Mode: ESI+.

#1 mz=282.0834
78.9395 ; intensité 38
84.9199 ; intensité 41
86.1222 ; intensité 42
97.0287 ; intensité 47 <C5H5O2+ (loss of C5H7N5O3)>
135.0305 ; intensité 66 <C5H3N4O+ (loss of C5H9NO4)>
145.8647 ; intensité 38
152.0573 ; intensité 1000 <C5H6N5O+ (loss of C5H6O4)>
Which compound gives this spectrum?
Likely formula C10H11N5O5 ([M+H]+, ion C10H12N5O5+). Estimated probability 0.88. Retention 296 s. Energy setting: 35.
Chance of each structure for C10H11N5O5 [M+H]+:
N=C1N=C2C(=NCN2C(C=O)OC(C=O)CO)C(=O)N1 (0.10)
Nc1nc2c(ncn2C2OC(C=O)C(O)C2O)c(=O)[nH]1 (0.08)
none of these (0.82)

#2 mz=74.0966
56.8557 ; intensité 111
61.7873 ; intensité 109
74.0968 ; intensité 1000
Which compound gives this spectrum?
The ion is C4H12N+. A better scan would help confirm this. Retention 296 s. Energy setting: 35.

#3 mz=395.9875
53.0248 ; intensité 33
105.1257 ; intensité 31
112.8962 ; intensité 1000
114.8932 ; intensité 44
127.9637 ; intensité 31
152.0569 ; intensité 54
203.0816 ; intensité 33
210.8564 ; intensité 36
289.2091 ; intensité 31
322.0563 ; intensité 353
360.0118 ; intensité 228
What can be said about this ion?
Reads as inorganic or metal-containing ion. A better scan would help confirm this. Estimated probability 0.78. Retention 297 s. Energy setting: 35.

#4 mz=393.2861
293.1871 ; intensité 47 <C16H25N2O3+ (loss of C5H12N2)>
302.1874 ; intensité 73
376.2609 ; intensité 1000 <C21H34N3O3+ (loss of NH3)>
What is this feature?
[M+NH4]+ of C21H33N3O3; best candidate, uncertain: CC(C)(C)C(=O)Nc1cc(NC(=O)C(C)(C)C)cc(NC(=O)C(C)(C)C)c1. Estimated probability 0.66. Retention 301 s. Energy setting: 35.
Chance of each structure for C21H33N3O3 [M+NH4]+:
CC(C)(C)C(=O)Nc1cc(NC(=O)C(C)(C)C)cc(NC(=O)C(C)(C)C)c1 (0.66)
N-[3,5-bis(2-methylbutanoylamino)phenyl]-2-methylbutanamide, CCC(C)C(=O)Nc1cc(NC(=O)C(C)CC)cc(NC(=O)C(C)CC)c1 (0.05)
none of these (0.29)

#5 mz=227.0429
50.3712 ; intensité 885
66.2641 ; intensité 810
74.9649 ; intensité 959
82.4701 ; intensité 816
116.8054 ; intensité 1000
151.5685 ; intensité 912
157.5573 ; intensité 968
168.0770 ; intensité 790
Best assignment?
The ion is C7H12KN2O4+. This ion alone may not settle the call. Some main peaks are unassigned, so the spectrum may be mixed. Retention 297 s. Energy setting: 35.

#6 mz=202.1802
62.0602 ; intensité 273 <C2H8NO+ (loss of C9H16O)>
84.0812 ; intensité 152 <C5H10N+ (loss of C6H14O2)>
87.9612 ; intensité 79
95.9295 ; intensité 82
102.0918 ; intensité 911 <C5H12NO+ (loss of C6H12O)>
126.1163 ; intensité 65
144.1021 ; intensité 157 <C7H14NO2+ (loss of C4H10)>
149.9908 ; intensité 87
149.9989 ; intensité 99
166.1959 ; intensité 67
202.1809 ; intensité 1000 <C11H24NO2+ precursor>
What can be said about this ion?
[M+H]+ of C11H23NO2; best candidate, uncertain: 4-Hydroxy-1-(2-hydroxyethyl)-2,2,6,6-tetramethylpiperidine, CC1(C)CC(O)CC(C)(C)N1CCO. Estimated probability 0.64. Retention 301 s. Energy setting: 35.
Chance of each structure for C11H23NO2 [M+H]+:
4-Hydroxy-1-(2-hydroxyethyl)-2,2,6,6-tetramethylpiperidine, CC1(C)CC(O)CC(C)(C)N1CCO (0.64)
1-(2-hydroxyethyl)-2,2,5,6-tetramethylpiperidin-4-ol, CC1C(O)CC(C)(C)N(CCO)C1C (0.04)
none of these (0.32)

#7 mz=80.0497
53.0388 ; intensité 74 <C4H5+ (loss of HCN)>
53.5080 ; intensité 19
54.5511 ; intensité 19
80.0499 ; intensité 1000 <C5H6N+ precursor>
Which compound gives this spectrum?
The ion is C5H6N+. A better scan would help confirm this. Estimated probability 0.97. Retention 299 s. Energy setting: 35.

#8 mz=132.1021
69.0703 ; intensité 242 <C5H9+ (loss of CH5NO2)>
86.0969 ; intensité 1000 <C5H12N+ (loss of CH2O2)>
Best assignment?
Likely Isoleucine, CCC(C)C(N)C(=O)O or a close isomer (C6H13NO2, [M+H]+). Likely class: Carboxylic acids and derivatives. Estimated probability 0.83. Retention 296 s. Energy setting: 35.
Chance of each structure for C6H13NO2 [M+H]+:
Isoleucine, CCC(C)C(N)C(=O)O (0.83)
none of these (0.17)

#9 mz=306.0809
174.0393 ; intensité 1000 <C5H5N5NaO+ (loss of C5H8O4)>
219.1747 ; intensité 33
306.0821 ; intensité 214 <C10H13N5NaO5+ precursor>
Identity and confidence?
[M+Na]+ of C10H13N5O5; a weak lead is Guanosine, Nc1nc2c(ncn2C2OC(CO)C(O)C2O)c(=O)[nH]1 or something close to it. A better scan would help confirm this. Estimated probability 0.57. Retention 295 s. Energy setting: 35.
Chance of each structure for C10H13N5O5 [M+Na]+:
Guanosine, Nc1nc2c(ncn2C2OC(CO)C(O)C2O)c(=O)[nH]1 (0.28)
none of these (0.72)

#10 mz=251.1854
57.0337 ; intensité 149 <C3H5O+ (loss of C9H22O4)>
59.0495 ; intensité 1000 <C3H7O+ (loss of C9H20O4)>
64.9615 ; intensité 55
125.1570 ; intensité 57
189.1279 ; intensité 47
191.1411 ; intensité 45
Identity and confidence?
[M+H]+ of C12H26O5; best candidate, uncertain: Tetrapropylene glycol, CC(O)COC(C)COC(C)COC(C)CO. Estimated probability 0.65. Retention 299 s. Energy setting: 35.
Chance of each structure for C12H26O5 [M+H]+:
Tetrapropylene glycol, CC(O)COC(C)COC(C)COC(C)CO (0.65)
CC(O)COC(C)COCC(C)OCC(C)O (0.06)
none of these (0.29)

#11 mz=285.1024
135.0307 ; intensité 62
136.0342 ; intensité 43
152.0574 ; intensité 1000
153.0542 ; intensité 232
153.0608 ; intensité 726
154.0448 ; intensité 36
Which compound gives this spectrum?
Likely formula C10H13N5O5 ([M+H]+, ion C10H14N5O5+). The selected precursor is its M+1 isotope peak. Estimated probability 0.91. Retention 295 s. Energy setting: 35.

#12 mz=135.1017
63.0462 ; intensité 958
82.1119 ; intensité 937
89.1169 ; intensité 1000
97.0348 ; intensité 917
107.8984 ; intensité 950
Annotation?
Tentative composition C6H15O3+. Some main peaks are unassigned, so the spectrum may be mixed. Retention 301 s. Energy setting: 35.

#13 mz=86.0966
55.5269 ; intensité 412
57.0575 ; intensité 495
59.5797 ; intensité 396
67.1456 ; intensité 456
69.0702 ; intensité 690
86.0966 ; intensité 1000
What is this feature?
Likely formula C5H11N ([M+H]+, ion C5H12N+). Retention 300 s. Energy setting: 35.

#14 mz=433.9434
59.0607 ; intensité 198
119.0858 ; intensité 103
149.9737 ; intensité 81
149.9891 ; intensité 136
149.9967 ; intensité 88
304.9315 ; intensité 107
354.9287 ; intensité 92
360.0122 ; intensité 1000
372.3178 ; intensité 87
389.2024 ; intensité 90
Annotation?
No confident formula. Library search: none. Retention 294 s. Energy setting: 35.

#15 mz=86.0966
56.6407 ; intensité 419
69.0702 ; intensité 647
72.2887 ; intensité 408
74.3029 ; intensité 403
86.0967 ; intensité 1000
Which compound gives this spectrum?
The ion is C5H12N+. A better scan would help confirm this. Retention 295 s. Energy setting: 35.

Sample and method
Organism or sample type: Vibrio cholerae
Instrument: Thermo Fusion Orbitrap
Material: bacterial cells
Strain: N16961 background
Method: hilic pos
This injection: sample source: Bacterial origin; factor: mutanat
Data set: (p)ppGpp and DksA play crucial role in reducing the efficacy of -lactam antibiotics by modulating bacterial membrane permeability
